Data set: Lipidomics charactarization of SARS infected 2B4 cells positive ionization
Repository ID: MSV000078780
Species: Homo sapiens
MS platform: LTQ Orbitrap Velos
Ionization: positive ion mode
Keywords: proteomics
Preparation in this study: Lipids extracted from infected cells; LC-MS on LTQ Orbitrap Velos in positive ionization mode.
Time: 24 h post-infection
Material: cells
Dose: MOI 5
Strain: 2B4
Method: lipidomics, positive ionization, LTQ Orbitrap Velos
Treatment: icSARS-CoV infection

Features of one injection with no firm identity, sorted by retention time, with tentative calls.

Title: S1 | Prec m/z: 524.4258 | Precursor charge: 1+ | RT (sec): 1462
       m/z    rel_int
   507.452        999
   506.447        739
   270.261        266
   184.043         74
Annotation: Best ion formula, uncertain: C31H58NO5+. A better scan would help confirm this. Much of the strong signal is not assigned to this ion.

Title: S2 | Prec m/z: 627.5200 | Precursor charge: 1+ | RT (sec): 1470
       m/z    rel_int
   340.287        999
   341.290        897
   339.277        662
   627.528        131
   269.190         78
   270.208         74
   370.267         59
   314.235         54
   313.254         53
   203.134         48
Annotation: Best ion formula, uncertain: C41H69O4+. What was isolated is the M+2 isotope of that ion.

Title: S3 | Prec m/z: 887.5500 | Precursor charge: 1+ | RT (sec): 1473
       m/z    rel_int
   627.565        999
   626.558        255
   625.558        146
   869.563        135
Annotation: A weak lead: PI 38:5, C47H81O13P, [M+H]+. What was isolated is the M+2 isotope of that ion.

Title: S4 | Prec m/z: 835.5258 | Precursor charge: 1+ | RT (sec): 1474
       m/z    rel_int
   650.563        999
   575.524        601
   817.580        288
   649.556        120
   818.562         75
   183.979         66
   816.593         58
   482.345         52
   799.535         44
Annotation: Best ion formula, uncertain: C48H76NaO10+. A better scan would help confirm this.

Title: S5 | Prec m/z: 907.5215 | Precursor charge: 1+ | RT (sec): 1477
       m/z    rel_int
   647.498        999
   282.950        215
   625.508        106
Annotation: C47H81NaO13P+; most likely C47H81O13P as [M+Na]+. No structure assigned. A better scan would help confirm this.

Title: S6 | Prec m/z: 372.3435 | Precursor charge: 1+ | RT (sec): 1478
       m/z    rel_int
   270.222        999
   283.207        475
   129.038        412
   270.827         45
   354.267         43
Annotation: Best ion formula, uncertain: C22H46NO3+. A better scan would help confirm this. Much of the strong signal is not assigned to this ion.

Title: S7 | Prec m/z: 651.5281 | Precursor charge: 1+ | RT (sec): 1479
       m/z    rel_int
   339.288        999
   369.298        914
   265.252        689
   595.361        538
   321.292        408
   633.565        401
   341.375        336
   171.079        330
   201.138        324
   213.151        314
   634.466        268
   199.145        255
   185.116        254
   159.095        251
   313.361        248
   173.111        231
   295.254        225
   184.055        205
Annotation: Best ion formula, uncertain: C43H71O4+. A better scan would help confirm this.

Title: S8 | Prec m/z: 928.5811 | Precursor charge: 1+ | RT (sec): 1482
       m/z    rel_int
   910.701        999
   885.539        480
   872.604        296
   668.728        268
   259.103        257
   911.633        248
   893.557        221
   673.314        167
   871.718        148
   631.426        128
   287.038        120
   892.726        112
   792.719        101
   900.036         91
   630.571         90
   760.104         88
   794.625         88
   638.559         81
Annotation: Best ion formula, uncertain: C49H87NO13P+. A better scan would help confirm this.

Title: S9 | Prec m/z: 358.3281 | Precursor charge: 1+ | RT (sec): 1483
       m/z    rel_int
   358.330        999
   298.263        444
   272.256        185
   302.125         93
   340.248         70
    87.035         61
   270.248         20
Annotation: Best ion formula, uncertain: C21H44NO3+. A better scan would help confirm this.

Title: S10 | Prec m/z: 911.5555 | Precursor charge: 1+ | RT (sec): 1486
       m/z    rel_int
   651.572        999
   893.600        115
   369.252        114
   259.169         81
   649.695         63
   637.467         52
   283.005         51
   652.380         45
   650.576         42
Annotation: Best ion formula, uncertain: C49H84O13P+. A better scan would help confirm this.

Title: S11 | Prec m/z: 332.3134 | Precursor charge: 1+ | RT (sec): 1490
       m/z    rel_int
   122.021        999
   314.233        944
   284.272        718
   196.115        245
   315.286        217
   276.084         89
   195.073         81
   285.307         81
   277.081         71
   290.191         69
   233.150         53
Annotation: Best ion formula, uncertain: C19H42NO3+. A better scan would help confirm this.

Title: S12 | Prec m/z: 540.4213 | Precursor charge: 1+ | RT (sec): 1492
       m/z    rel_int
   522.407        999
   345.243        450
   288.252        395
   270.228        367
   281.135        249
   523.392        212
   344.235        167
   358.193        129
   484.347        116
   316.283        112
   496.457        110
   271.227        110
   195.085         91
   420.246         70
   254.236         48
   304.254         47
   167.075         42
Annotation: Best ion formula, uncertain: C31H58NO6+.

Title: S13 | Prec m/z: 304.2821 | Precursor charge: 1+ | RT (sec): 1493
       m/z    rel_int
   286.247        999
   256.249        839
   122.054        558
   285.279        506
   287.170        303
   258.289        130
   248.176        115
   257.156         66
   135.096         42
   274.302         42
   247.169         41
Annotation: Best ion formula, uncertain: C17H38NO3+.

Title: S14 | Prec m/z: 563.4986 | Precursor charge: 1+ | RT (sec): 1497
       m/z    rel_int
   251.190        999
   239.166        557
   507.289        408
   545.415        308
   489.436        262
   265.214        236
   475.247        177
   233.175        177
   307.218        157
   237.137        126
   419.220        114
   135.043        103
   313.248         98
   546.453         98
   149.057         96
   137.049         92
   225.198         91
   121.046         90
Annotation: Composition C36H67O4+; not identified further. A better scan would help confirm this.

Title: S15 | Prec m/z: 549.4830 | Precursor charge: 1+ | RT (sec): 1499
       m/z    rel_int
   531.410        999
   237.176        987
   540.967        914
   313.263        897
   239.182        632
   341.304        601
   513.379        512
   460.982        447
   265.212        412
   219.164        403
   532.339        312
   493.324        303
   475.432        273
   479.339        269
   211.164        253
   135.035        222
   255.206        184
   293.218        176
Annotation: Composition C35H65O4+; not identified further. A better scan would help confirm this.

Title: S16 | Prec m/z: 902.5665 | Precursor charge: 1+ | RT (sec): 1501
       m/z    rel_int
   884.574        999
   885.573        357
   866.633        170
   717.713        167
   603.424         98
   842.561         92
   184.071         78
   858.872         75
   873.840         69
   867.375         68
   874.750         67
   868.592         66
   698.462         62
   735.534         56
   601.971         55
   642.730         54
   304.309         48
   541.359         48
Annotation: Best ion formula, uncertain: C47H85NO13P+. This ion alone may not settle the call. Much of the strong signal is not assigned to this ion.

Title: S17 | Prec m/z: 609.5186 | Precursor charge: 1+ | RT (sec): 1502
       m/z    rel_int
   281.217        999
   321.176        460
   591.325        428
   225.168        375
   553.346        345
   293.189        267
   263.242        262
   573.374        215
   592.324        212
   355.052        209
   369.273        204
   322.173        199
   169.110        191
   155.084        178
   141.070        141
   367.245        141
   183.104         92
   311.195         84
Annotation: Small ions: 155.084 C12H11+.

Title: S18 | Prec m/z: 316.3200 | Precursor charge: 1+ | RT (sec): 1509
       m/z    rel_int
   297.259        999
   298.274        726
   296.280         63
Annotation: Best ion formula, uncertain: C19H42NO2+. A better scan would help confirm this. Much of the strong signal is not assigned to this ion.

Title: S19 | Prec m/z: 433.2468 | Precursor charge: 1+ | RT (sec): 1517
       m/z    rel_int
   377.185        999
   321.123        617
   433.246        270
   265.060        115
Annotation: C25H38O4P+; most likely C25H37O4P as [M+H]+. No structure assigned.
Fragment ions: 265.060: C13H14O4P+ | 321.123: C17H22O4P+ | 377.185: C21H30O4P+ | 433.246: precursor

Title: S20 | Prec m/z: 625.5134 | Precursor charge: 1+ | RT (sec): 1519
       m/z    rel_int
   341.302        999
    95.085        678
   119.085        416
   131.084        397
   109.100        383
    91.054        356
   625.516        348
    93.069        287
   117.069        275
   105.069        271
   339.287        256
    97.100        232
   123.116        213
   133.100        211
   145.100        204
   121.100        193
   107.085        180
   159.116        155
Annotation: Best ion formula, uncertain: C41H69O4+.
Fragment ions: 91.054: C7H7+ | 93.069: C7H9+ | 95.085: C7H11+ | 97.100: C7H13+ | 105.069: C8H9+ | 107.085: C8H11+ | 109.100: C8H13+ | 117.069: C9H9+ | 119.085: C9H11+ | 121.100: C9H13+ | 123.116: C9H15+ | 131.084: C10H11+ | 133.100: C10H13+ | 145.100: C11H13+ | 159.116: C12H15+ | 339.287: C21H39O3+ | 341.302: C21H41O3+ | 625.516: precursor

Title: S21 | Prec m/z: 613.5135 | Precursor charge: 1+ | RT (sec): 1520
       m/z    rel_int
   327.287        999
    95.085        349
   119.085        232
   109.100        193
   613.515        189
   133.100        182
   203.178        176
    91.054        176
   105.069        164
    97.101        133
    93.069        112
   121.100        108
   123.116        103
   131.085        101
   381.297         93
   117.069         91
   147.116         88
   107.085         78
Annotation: Best ion formula, uncertain: C40H69O4+.
Fragment ions: 91.054: C7H7+ | 93.069: C7H9+ | 95.085: C7H11+ | 97.101: C7H13+ | 105.069: C8H9+ | 107.085: C8H11+ | 109.100: C8H13+ | 117.069: C9H9+ | 119.085: C9H11+ | 121.100: C9H13+ | 123.116: C9H15+ | 131.085: C10H11+ | 133.100: C10H13+ | 147.116: C11H15+ | 203.178: C15H23+ | 327.287: C20H39O3+ | 381.297: C23H41O4+ | 613.515: precursor

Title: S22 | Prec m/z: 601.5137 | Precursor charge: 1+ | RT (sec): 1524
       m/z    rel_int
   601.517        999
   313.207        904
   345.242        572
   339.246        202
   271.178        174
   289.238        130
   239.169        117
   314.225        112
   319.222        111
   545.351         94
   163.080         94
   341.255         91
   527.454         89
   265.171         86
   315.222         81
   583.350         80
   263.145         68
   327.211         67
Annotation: Composition C39H69O4+; not identified further. A better scan would help confirm this.

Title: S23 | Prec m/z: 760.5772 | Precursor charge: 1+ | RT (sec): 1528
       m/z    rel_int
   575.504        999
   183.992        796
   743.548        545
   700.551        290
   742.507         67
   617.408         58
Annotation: Best ion formula, uncertain: C42H83NO8P+. A better scan would help confirm this.

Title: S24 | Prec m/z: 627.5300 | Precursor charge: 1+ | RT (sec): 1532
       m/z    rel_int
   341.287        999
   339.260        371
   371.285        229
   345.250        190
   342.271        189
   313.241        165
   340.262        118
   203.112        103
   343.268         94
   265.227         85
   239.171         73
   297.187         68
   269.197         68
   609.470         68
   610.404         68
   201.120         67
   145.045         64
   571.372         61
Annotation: Composition C41H71O4+; not identified further. A better scan would help confirm this.

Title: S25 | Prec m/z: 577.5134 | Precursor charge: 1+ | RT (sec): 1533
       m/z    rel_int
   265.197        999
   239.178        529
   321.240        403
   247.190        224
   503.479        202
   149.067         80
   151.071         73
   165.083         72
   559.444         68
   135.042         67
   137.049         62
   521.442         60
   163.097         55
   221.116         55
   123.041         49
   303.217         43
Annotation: Composition C37H69O4+; not identified further. A better scan would help confirm this.
